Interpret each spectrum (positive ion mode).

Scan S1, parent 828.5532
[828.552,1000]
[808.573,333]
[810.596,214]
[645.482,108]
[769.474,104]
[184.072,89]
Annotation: Best ion formula, uncertain: C46H80NNaO8P+. This scan alone may not settle the call. RT 365 s.

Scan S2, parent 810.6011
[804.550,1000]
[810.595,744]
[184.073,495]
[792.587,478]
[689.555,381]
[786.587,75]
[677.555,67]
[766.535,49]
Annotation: Best ion formula, uncertain: C46H85NO8P+. RT 333 s.

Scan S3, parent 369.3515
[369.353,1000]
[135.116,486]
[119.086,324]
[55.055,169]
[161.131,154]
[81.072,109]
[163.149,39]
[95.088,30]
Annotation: Best ion formula, uncertain: C27H45+. Possibly formed in the source. Estimated probability 0.71. RT 475 s.
Peak assignments: 369.353: precursor; 163.149: C12H19+; 161.131: C12H17+; 135.116: C10H15+; 119.086: C9H11+; 55.055: C4H7+

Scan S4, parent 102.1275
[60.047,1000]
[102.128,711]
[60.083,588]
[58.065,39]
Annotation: Best ion formula, uncertain: C6H16N+. Some main peaks are unassigned, so the spectrum may be mixed. RT 337 s.

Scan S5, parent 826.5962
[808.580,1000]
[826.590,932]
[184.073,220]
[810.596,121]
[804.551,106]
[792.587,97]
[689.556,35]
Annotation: Tentatively the lipid PC O-38:5;O2 (C46H84NO9P, [M+H]+). Estimated probability 0.51. RT 333 s.
Peak assignments: 826.590: precursor; 808.580: C46H83NO8P+ (loss of H2O); 184.073: C5H15NO4P+

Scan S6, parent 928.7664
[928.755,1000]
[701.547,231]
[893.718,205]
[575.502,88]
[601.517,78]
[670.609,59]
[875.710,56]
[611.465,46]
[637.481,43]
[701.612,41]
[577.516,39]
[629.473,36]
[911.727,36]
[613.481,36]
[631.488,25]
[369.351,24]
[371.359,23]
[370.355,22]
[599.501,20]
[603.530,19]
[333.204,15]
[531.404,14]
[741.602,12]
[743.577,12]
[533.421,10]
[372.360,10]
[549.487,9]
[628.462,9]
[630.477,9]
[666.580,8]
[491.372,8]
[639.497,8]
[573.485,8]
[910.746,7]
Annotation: Best ion formula, uncertain: C57H102NO8+. Estimated probability 0.80. RT 518 s.
Peak assignments: 928.755: precursor; 911.727: C57H99O8+ (loss of NH3); 893.718: C57H97O7+ (loss of H2O + NH3); 875.710: C57H95O6+ (loss of 2 H2O + NH3); 743.577: C46H79O7+; 741.602: C47H81O6+; 701.612: C45H81O5+; 629.473: C39H65O6+; 613.481: C39H65O5+; 611.465: C39H63O5+; 603.530: C39H71O4+; 601.517: C39H69O4+; 599.501: C39H67O4+; 577.516: C37H69O4+; 575.502: C37H67O4+; 549.487: C35H65O4+; 533.421: C33H57O5+; 531.404: C33H55O5+; 369.351: C27H45+; 333.204: C20H29O4+

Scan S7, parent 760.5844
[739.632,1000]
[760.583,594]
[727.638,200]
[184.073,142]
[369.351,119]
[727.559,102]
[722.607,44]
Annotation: Best ion formula, uncertain: C42H83NO8P+. Some main peaks are unassigned, so the spectrum may be mixed. RT 528 s.

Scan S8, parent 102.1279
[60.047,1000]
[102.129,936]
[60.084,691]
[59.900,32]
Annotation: Best ion formula, uncertain: C6H16N+. Some main peaks are unassigned, so the spectrum may be mixed. RT 527 s.

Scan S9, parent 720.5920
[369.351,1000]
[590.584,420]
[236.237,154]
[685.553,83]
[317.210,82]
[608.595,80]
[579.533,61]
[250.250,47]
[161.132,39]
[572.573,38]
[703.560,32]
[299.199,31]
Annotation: Likely CCCCCC(O)C=CC1C(=O)C=CC1CC=CCCCC(=O)OC1CCC2(C)C(=CCC3C2CCC2(C)C(C(C)CCCC(C)C)CCC32)C1 (C47H74O4, [M+NH4]+). Likely class: Steroids and steroid derivatives. Estimated probability 0.73. RT 499 s.
Chance of each structure for C47H74O4 [M+NH4]+: CCCCCC(O)C=CC1C(=O)C=CC1CC=CCCCC(=O)OC1CCC2(C)C(=CCC3C2CCC2(C)C(C(C)CCCC(C)C)CCC32)C1: 0.73; other: 0.27
Peak assignments: 685.553: C47H73O3+ (loss of H2O + NH3); 579.533: C37H71O4+; 369.351: C27H45+; 317.210: C20H29O3+; 236.237: C16H30N+

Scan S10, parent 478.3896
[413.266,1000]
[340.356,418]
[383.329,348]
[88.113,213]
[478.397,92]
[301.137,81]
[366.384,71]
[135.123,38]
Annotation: Best ion formula, uncertain: C29H52NO4+. This scan alone may not settle the call. Some main peaks are unassigned, so the spectrum may be mixed. RT 321 s.

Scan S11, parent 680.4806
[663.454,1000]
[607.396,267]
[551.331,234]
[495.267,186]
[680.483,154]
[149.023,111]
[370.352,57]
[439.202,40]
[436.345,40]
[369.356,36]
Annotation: Likely Tris(2,4-di-tert-butylphenyl)phosphate, CC(C)(C)c1ccc(OP(=O)(Oc2ccc(C(C)(C)C)cc2C(C)(C)C)Oc2ccc(C(C)(C)C)cc2C(C)(C)C)c(C(C)(C)C)c1 (C42H63O4P, [M+NH4]+). Likely class: Organic phosphoric acids and derivatives. Estimated probability 0.72. RT 470 s.
Chance of each structure for C42H63O4P [M+NH4]+: Tris(2,4-di-tert-butylphenyl)phosphate, CC(C)(C)c1ccc(OP(=O)(Oc2ccc(C(C)(C)C)cc2C(C)(C)C)Oc2ccc(C(C)(C)C)cc2C(C)(C)C)c(C(C)(C)C)c1: 0.72; tris(3,5-ditert-butylphenyl) phosphate, CC(C)(C)c1cc(OP(=O)(Oc2cc(C(C)(C)C)cc(C(C)(C)C)c2)Oc2cc(C(C)(C)C)cc(C(C)(C)C)c2)cc(C(C)(C)C)c1: 0.04; other: 0.24
Peak assignments: 680.483: precursor; 663.454: C42H64O4P+ (loss of NH3); 551.331: C34H48O4P+; 495.267: C30H40O4P+; 439.202: C26H32O4P+

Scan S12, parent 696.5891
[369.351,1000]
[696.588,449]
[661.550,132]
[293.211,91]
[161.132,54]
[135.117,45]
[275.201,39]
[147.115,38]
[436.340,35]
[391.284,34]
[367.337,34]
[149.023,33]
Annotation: C45H78NO4+; most likely C45H74O4 as [M+NH4]+. No structure assigned. Likely class: Steroids and steroid derivatives. Estimated probability 0.95. RT 504 s.
Peak assignments: 696.588: precursor; 661.550: C45H73O3+ (loss of H2O + NH3); 369.351: C27H45+; 293.211: C18H29O3+; 161.132: C12H17+; 135.117: C10H15+

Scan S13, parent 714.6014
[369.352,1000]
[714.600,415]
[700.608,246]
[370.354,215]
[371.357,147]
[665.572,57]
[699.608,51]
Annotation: Best ion formula, uncertain: C45H80NO5+. Estimated probability 0.50. RT 521 s.
Peak assignments: 714.600: precursor; 369.352: C27H45+

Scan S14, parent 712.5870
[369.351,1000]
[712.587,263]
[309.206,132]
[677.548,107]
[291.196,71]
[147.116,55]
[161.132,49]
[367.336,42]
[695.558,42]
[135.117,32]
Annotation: C45H78NO5+; most likely C45H74O5 as [M+NH4]+. No structure assigned. Likely class: Steroids and steroid derivatives. Estimated probability 0.82. RT 452 s.
Chance of each structure for C45H74O5 [M+NH4]+: CCCCCC(O)C=CC1C(O)CC(O)C1CC=CCC(=O)OC1CCC2(C)C(=CCC3C2CCC2(C)C(C(C)CCCC(C)C)CCC32)C1: 0.26; other: 0.74
Peak assignments: 712.587: precursor; 695.558: C45H75O5+ (loss of NH3); 677.548: C45H73O4+ (loss of H2O + NH3); 369.351: C27H45+; 367.336: C27H43+; 309.206: C18H29O4+; 291.196: C18H27O3+; 161.132: C12H17+; 147.116: C11H15+

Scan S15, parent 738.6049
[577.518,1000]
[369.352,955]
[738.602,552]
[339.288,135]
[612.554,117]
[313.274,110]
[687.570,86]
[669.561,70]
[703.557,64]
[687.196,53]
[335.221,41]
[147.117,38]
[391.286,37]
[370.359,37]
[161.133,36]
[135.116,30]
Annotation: Best ion formula, uncertain: C47H80NO5+. Estimated probability 0.61. RT 484 s.
Peak assignments: 738.602: precursor; 577.518: C37H69O4+; 369.352: C27H45+; 339.288: C21H39O3+; 335.221: C20H31O4+; 313.274: C19H37O3+

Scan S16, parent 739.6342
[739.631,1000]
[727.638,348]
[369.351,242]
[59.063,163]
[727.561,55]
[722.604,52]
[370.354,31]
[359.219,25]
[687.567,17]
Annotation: Best ion formula, uncertain: C47H83N2O4+. Another ion of the same compound would help confirm this. Estimated probability 0.87. RT 528 s.
Peak assignments: 739.631: precursor; 722.604: C47H80NO4+ (loss of NH3); 369.351: C27H45+; 359.219: C22H31O4+

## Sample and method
Organism: Homo sapiens
Material: plasma
Project: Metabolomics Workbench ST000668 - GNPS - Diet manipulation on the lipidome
